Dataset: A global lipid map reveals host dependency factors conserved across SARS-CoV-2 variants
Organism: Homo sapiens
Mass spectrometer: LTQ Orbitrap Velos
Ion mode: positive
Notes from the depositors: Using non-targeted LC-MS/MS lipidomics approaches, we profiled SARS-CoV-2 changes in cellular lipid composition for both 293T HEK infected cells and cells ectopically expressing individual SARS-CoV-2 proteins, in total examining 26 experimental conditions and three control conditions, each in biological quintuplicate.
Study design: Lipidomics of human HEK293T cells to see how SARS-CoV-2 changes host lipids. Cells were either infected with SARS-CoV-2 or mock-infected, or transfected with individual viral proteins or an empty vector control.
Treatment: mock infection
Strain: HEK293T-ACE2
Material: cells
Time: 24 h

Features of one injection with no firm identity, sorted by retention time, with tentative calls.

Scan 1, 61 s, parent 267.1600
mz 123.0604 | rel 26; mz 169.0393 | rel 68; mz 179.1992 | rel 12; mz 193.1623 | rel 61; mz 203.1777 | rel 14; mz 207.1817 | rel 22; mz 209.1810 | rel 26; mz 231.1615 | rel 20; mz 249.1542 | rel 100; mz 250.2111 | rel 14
Tentative composition C15H23O4+. Some main peaks are unassigned, so the spectrum may be mixed.

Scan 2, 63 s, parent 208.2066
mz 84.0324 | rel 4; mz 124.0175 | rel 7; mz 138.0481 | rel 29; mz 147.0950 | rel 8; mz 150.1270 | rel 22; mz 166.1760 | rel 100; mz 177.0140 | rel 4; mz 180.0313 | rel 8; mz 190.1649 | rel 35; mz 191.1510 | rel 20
Tentative composition C14H26N+. Some main peaks are unassigned, so the spectrum may be mixed.

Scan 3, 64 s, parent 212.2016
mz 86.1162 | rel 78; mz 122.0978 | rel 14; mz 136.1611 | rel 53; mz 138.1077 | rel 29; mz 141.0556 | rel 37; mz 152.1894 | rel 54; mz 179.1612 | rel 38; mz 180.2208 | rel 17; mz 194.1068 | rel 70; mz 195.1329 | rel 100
Tentative composition C13H26NO+. Some main peaks are unassigned, so the spectrum may be mixed.

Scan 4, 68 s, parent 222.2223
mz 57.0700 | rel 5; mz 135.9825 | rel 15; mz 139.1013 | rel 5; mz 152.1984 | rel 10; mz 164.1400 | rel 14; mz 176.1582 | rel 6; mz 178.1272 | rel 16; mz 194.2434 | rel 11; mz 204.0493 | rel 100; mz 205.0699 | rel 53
Small ions: 57.0700 C4H9+.

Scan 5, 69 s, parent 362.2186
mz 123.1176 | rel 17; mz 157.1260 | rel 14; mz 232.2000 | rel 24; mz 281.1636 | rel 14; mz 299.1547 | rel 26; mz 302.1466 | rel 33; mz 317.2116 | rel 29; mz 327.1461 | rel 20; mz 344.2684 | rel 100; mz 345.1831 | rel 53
Small ions: 123.1176 C9H15+.

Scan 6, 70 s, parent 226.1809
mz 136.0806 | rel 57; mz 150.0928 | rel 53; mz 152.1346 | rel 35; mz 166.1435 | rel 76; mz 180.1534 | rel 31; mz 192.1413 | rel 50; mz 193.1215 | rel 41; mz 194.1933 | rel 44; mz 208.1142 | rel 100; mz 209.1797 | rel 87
Tentative composition C13H24NO2+. Some main peaks are unassigned, so the spectrum may be mixed.

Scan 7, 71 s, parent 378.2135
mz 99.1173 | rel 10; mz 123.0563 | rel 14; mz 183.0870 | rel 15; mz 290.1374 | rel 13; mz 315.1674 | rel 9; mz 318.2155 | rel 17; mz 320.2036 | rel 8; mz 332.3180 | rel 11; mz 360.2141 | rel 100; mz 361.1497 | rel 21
Small ions: 123.0563 C6H7N2O+, 99.1173 C7H15+.

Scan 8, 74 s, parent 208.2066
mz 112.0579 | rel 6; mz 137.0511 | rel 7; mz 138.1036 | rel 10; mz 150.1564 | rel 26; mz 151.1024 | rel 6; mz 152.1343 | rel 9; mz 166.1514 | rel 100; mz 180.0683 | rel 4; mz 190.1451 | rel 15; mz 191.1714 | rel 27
Tentative composition C14H26N+. Some main peaks are unassigned, so the spectrum may be mixed.

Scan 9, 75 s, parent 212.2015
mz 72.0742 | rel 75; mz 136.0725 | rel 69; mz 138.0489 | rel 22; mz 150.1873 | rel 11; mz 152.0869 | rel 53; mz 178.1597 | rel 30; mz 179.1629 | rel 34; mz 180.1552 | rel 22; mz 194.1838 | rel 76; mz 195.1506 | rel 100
Tentative composition C13H26NO+. Some main peaks are unassigned, so the spectrum may be mixed.

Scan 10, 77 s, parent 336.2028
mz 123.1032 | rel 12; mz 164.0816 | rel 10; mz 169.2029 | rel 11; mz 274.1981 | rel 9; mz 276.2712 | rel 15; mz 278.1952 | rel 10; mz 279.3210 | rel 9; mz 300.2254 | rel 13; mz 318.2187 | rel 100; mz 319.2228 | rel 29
Precursor loses HCl to 300.2254. Small ions: 164.0816 C8H10N3O+.

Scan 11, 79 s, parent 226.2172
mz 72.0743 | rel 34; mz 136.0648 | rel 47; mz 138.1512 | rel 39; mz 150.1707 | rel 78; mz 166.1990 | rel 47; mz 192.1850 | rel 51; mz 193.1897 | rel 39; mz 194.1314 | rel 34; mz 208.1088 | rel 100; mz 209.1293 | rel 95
Tentative composition C14H28NO+. This ion alone may not settle the call. Some main peaks are unassigned, so the spectrum may be mixed.

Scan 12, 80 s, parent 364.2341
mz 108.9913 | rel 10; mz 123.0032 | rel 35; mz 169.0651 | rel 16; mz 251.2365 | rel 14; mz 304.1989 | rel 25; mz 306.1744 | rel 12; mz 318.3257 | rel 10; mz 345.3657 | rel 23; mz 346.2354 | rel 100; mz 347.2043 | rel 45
Not annotated.

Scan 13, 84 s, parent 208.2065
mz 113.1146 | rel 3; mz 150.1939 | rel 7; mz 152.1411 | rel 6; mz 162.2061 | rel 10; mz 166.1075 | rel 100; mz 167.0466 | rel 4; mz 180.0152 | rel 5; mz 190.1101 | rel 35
Tentative composition C14H26N+. Some main peaks are unassigned, so the spectrum may be mixed.

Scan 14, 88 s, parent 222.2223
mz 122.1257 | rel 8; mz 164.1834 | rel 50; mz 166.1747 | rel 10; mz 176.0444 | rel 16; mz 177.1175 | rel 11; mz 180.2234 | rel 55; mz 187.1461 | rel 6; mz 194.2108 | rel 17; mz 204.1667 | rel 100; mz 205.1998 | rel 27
Tentative composition C15H28N+. Some main peaks are unassigned, so the spectrum may be mixed.

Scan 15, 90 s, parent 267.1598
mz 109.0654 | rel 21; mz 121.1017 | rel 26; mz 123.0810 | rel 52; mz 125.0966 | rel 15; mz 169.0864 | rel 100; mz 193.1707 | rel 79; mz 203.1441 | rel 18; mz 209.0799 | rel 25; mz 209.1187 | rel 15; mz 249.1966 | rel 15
Likely formula C15H22O4 ([M+H]+, ion C15H23O4+).
Fragment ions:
  209.1187: C12H17O3+ (loss of C3H6O)
  203.1441: C14H19O+ (loss of CH2O2 + H2O)
  169.0864: C9H13O3+ (loss of C6H10O)
  125.0966: C8H13O+ (loss of C7H10O3)
  123.0810: C8H11O+ (loss of C7H12O3)
  121.1017: C9H13+ (loss of C6H10O4)
  109.0654: C7H9O+ (loss of C8H14O3)

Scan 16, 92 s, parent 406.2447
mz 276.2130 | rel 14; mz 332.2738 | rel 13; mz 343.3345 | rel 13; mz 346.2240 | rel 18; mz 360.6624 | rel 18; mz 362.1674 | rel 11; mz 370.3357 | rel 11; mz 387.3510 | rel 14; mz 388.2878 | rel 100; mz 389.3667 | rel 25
Precursor loses C2H4O2 to 346.2240.

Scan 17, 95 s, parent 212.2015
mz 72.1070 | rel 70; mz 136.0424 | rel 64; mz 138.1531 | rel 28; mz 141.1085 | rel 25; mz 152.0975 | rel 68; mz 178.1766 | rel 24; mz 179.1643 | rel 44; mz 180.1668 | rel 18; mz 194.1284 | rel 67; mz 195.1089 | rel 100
Tentative composition C13H26NO+. Some main peaks are unassigned, so the spectrum may be mixed.

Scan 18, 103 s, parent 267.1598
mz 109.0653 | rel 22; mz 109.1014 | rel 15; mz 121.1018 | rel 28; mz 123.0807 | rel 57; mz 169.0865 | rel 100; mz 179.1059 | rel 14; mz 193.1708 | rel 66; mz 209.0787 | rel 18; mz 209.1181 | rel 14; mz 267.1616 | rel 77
Likely formula C15H22O4 ([M+H]+, ion C15H23O4+).
Fragment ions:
  267.1616: precursor
  209.1181: C12H17O3+ (loss of C3H6O)
  169.0865: C9H13O3+ (loss of C6H10O)
  123.0807: C8H11O+ (loss of C7H12O3)
  121.1018: C9H13+ (loss of C6H10O4)
  109.1014: C8H13+ (loss of C7H10O4)
  109.0653: C7H9O+ (loss of C8H14O3)

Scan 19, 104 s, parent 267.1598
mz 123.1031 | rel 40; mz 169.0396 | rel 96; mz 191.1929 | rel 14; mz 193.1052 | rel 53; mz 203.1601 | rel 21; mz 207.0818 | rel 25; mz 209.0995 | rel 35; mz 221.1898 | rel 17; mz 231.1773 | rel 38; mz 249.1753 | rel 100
The ion is C15H23O4+. This scan alone may not settle the call. Some main peaks are unassigned, so the spectrum may be mixed.

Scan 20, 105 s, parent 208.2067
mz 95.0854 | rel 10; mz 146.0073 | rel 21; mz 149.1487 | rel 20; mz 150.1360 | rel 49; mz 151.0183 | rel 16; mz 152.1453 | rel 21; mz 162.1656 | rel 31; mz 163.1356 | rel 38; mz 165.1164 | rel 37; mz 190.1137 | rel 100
Tentative composition C14H26N+. Some main peaks are unassigned, so the spectrum may be mixed.

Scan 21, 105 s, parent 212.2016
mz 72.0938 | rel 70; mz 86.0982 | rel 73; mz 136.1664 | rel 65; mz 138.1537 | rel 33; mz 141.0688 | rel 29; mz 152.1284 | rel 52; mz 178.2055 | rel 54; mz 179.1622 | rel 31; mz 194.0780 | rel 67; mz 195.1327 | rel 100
Tentative composition C13H26NO+. Some main peaks are unassigned, so the spectrum may be mixed.

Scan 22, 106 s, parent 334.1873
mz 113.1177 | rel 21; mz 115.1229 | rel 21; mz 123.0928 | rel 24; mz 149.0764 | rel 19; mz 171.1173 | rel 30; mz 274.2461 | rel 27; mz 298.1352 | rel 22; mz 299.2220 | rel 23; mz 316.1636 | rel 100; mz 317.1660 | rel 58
Small ions: 123.0928 C7H11N2+, 115.1229 C6H15N2+.

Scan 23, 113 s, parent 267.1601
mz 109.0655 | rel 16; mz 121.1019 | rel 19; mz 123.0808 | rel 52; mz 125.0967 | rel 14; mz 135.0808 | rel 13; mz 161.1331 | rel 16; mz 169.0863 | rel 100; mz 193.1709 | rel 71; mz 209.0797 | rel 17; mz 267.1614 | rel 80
Likely formula C15H22O4 ([M+H]+, ion C15H23O4+).
Fragment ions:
  267.1614: precursor
  169.0863: C9H13O3+ (loss of C6H10O)
  161.1331: C12H17+ (loss of C3H6O4)
  135.0808: C9H11O+ (loss of C6H12O3)
  125.0967: C8H13O+ (loss of C7H10O3)
  123.0808: C8H11O+ (loss of C7H12O3)
  121.1019: C9H13+ (loss of C6H10O4)
  109.0655: C7H9O+ (loss of C8H14O3)

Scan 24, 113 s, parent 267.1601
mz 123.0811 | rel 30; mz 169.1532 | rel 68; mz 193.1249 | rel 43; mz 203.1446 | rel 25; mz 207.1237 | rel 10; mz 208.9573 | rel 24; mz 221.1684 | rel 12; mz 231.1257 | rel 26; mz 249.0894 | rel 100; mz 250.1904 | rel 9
Tentative composition C15H23O4+. Some main peaks are unassigned, so the spectrum may be mixed.

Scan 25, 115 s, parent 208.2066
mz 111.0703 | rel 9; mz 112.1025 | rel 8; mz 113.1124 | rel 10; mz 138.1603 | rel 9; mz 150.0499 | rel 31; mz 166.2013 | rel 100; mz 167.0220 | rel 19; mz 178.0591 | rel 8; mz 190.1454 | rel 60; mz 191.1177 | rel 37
Tentative composition C14H26N+. Some main peaks are unassigned, so the spectrum may be mixed.

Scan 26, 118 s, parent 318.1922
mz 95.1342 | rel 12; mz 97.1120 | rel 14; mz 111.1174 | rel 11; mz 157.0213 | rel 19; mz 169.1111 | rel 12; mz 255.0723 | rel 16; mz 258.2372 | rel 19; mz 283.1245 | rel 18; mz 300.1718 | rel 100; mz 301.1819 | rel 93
Small ions: 111.1174 C8H15+.

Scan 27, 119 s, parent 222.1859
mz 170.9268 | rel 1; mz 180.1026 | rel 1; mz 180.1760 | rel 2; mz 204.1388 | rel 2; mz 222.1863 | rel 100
Likely formula C14H23NO ([M+H]+, ion C14H24NO+).

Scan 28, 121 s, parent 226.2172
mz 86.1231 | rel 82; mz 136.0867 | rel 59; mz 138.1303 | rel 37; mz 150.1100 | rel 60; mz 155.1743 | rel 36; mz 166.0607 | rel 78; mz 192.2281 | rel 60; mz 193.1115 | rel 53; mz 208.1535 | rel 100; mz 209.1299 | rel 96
Tentative composition C14H28NO+. This scan alone may not settle the call. Some main peaks are unassigned, so the spectrum may be mixed.

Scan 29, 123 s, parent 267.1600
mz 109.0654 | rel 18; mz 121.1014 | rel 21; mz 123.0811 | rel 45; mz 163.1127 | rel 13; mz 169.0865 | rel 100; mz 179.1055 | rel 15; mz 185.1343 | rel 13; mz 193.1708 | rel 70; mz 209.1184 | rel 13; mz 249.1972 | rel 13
Likely formula C15H22O4 ([M+H]+, ion C15H23O4+).
Fragment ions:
  209.1184: C12H17O3+ (loss of C3H6O)
  169.0865: C9H13O3+ (loss of C6H10O)
  163.1127: C11H15O+ (loss of C4H8O3)
  123.0811: C8H11O+ (loss of C7H12O3)
  121.1014: C9H13+ (loss of C6H10O4)
  109.0654: C7H9O+ (loss of C8H14O3)

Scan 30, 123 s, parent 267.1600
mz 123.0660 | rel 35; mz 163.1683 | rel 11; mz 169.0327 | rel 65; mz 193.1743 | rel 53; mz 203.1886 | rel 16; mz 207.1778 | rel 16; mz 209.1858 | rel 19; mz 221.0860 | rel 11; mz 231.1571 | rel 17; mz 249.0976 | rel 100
Tentative composition C15H23O4+. Some main peaks are unassigned, so the spectrum may be mixed.
